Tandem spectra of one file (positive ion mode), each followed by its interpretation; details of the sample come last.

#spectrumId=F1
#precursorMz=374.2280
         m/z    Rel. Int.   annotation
     69.0719         9.97
     70.0668         8.77
     72.0849        17.35
     86.0980        24.74
    118.0524        15.93   C7H6N2+•
    132.0763        10.83 C4H10N3O2+
    144.1014       100.00  C7H14NO2+
    257.1849        32.76 C13H25N2O3+
    269.9993        16.36
    356.1387         9.88
ID: Ion formula probably C17H32N3O6+. Confidence 0.81. Retention 295 s.

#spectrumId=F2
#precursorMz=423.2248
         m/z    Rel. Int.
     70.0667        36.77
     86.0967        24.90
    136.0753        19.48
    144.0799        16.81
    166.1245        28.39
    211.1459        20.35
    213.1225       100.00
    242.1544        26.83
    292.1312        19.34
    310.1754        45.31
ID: By mass alone: 86.0967 C5H12N+. Retention 288 s.

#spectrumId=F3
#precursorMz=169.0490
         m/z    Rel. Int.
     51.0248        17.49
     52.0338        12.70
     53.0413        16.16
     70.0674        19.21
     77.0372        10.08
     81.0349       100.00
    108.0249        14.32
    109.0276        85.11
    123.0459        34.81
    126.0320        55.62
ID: Precursor loses C2H4O2 to 109.0276. Retention 254 s.

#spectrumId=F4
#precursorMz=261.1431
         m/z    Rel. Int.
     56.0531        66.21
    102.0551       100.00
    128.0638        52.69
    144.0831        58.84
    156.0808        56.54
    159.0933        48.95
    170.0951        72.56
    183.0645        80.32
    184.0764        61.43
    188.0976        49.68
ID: By mass alone: 156.0808 C11H10N+, 102.0551 C4H8NO2+. Retention 289 s.

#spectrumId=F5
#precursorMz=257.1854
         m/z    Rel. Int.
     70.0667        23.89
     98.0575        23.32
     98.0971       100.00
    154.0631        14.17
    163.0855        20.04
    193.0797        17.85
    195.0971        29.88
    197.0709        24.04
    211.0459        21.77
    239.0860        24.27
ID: Ion formula probably C13H25N2O3+. Some main peaks are unassigned, so the spectrum may be mixed. Retention 270 s.

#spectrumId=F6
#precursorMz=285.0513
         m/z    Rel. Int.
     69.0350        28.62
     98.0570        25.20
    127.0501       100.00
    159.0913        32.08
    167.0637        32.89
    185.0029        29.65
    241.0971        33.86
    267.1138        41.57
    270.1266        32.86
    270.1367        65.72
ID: Ion formula probably C14H14KO4+. Another ion of the same compound would help confirm this. Some main peaks are unassigned, so the spectrum may be mixed. Retention 296 s.

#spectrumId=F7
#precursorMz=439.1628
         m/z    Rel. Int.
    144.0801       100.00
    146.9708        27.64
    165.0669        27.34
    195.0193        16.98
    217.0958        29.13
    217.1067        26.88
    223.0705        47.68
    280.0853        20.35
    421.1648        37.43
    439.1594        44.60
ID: Unknown. Retention 294 s.

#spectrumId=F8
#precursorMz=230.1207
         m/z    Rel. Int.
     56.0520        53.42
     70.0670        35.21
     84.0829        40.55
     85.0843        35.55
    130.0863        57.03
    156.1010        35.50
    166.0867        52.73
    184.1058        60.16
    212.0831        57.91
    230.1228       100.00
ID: Ion formula probably C10H17N2O4+. What was isolated is the M+1 isotope of that ion. Retention 249 s.

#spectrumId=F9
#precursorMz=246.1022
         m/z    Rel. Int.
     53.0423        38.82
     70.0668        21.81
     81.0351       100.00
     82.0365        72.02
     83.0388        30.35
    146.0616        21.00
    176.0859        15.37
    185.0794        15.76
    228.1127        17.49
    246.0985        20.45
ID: No annotation. Retention 272 s.

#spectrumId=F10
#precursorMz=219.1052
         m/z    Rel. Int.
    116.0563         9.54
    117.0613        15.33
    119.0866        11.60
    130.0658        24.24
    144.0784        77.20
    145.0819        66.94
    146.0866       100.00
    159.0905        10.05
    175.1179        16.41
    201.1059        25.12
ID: No confident match or formula. Retention 286 s.

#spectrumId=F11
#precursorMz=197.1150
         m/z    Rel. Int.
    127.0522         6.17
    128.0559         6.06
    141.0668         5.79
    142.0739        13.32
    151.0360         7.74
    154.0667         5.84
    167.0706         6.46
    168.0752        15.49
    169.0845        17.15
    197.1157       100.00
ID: The ion is C14H14N+. What was isolated is the M+1 isotope of that ion. Retention 293 s.

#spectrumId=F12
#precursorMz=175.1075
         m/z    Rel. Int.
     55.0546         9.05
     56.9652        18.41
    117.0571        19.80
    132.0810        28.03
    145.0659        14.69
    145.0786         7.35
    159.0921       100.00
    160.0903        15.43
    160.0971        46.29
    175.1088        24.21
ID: By mass alone: 55.0546 C4H7+. Retention 297 s.

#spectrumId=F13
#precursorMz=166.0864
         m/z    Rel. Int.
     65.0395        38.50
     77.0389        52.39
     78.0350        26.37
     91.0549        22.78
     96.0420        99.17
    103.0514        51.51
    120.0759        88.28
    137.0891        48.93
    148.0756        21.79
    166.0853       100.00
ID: Likely formula C9H11NO2 ([M+H]+, ion C9H12NO2+). Retention 263 s.

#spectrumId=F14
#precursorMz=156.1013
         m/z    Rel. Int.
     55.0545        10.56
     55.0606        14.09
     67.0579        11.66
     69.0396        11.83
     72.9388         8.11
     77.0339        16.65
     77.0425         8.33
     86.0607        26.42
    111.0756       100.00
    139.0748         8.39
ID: Ion formula probably C8H14NO2+. Possibly formed in the source. Some main peaks are unassigned, so the spectrum may be mixed. Retention 253 s.

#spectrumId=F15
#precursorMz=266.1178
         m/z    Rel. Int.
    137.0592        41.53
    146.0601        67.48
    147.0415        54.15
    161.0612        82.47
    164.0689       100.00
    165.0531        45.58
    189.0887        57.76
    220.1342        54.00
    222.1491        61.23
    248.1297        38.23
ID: Ion formula probably C17H16NO2+. Some main peaks are unassigned, so the spectrum may be mixed. Retention 263 s.

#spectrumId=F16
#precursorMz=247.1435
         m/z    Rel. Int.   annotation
     60.0470        15.11
     69.0707        31.40      C5H9+
     86.0968       100.00    C5H12N+
    127.0575        10.38
    128.0638        15.32
    129.0670        16.61  C5H9N2O2+
    134.0797        38.11
    143.0714        15.55
    146.0567        11.79
    156.0824        39.84
ID: Ion formula probably C14H19N2O2+. Confidence 0.85. Retention 259 s.

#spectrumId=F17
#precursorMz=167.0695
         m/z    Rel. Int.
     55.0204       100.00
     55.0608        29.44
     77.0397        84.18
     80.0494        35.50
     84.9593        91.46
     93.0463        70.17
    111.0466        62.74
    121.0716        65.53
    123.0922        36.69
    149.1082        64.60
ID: By mass alone: 77.0397 C6H5+. Retention 260 s.

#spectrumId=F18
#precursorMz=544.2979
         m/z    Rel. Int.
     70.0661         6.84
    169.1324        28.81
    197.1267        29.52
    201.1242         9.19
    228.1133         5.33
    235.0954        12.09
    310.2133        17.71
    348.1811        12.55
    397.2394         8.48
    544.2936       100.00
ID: By mass alone: 70.0661 C4H8N+. Retention 271 s.

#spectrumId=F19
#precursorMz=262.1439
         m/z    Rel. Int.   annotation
    160.0739         5.73
    172.0760         8.59 C11H10NO+ (C4H10O2 lost)
    201.1129        22.07
    204.0756         5.76
    216.0970         6.29
    217.1077        11.13
    218.1201         8.93
    244.0994        14.89
    246.1143       100.00 C14H16NO3+ (CH4 lost)
    262.1425        86.77 C15H20NO3+ (precursor)
ID: Likely formula C15H19NO3 ([M+H]+, ion C15H20NO3+). Confidence 0.83. Retention 255 s.

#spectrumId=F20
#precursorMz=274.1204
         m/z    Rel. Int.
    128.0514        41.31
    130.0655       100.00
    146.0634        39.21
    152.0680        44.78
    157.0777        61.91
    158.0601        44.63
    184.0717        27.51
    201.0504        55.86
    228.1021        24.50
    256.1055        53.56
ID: By mass alone: 130.0655 C9H8N+. Retention 266 s.

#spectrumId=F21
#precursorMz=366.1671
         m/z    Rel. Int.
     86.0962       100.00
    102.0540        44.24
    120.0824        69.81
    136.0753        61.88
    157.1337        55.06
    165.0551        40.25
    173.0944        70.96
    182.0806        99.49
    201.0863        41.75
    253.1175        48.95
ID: By mass alone: 102.0540 C4H8NO2+, 86.0962 C5H12N+. Retention 264 s.

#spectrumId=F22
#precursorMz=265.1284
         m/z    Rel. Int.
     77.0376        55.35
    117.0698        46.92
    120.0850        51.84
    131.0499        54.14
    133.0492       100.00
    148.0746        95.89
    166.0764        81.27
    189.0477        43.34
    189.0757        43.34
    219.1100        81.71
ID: No confident match or formula. Retention 257 s.

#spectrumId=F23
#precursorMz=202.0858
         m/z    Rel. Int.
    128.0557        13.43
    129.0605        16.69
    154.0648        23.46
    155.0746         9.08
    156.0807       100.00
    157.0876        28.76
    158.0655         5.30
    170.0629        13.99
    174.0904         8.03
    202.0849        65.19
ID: Candidate ion formulas, none certain: C12H12NO2+ (score 0.91, explains 36%). If right, neutral C12H11NO2, [M+H]+. If C12H12NO2+: peaks explained: 174.0904 C11H12NO+, 156.0807 C11H10N+, 154.0648 C11H8N+. Precursor loses CH2O2 to 156.0807. Retention 295 s.

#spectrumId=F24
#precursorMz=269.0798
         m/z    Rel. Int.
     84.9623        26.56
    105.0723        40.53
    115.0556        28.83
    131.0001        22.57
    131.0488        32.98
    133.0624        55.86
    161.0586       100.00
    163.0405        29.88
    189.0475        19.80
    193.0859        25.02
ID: Ion formula probably C14H14NaO4+. Another ion of the same compound would help confirm this. Retention 296 s.

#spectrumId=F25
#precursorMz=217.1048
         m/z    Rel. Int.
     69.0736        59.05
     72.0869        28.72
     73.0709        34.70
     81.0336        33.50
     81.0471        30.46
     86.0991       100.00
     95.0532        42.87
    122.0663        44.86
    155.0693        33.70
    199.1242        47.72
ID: Ion formula probably C13H14NO2+. What was isolated is the M+1 isotope of that ion. Retention 262 s.

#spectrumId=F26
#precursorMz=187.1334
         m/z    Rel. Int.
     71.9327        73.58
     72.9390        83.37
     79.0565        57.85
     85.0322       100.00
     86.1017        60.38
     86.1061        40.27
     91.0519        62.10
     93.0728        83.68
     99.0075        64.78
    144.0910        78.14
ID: Not annotated. Retention 295 s.

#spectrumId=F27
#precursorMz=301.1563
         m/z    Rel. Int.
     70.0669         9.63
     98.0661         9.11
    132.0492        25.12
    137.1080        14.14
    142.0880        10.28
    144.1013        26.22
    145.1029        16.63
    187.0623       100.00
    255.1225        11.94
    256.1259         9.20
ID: Candidate ion formulas, none certain: C17H21N2O3+ (score 0.08, explains 42%). By mass alone: 137.1080 C8H13N2+. Retention 298 s.

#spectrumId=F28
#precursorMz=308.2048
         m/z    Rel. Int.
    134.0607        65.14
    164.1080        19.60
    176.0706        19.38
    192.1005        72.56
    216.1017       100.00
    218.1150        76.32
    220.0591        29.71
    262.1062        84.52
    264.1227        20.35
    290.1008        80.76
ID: By mass alone: 164.1080 C10H14NO+. Retention 276 s.

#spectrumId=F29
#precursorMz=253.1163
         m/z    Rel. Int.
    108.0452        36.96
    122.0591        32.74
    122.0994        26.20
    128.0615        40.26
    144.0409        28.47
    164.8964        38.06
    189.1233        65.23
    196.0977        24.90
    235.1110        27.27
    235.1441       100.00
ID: No annotation. Retention 265 s.

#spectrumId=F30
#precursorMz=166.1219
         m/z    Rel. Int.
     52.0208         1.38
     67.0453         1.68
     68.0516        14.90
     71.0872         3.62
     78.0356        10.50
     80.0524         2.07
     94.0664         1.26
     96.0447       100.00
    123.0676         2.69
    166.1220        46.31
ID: Candidate ion formulas, none certain: C10H16NO+ (score 0.45, explains 42%). Retention 283 s.

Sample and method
Source given for the study: vinegar
Instrument: Agilent 5977B,  TripleTOF5600
Sample: material: commercial vinegar
Dataset: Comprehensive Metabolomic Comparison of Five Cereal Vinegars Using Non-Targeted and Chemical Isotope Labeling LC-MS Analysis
Tags: GC-MS, LC-MS
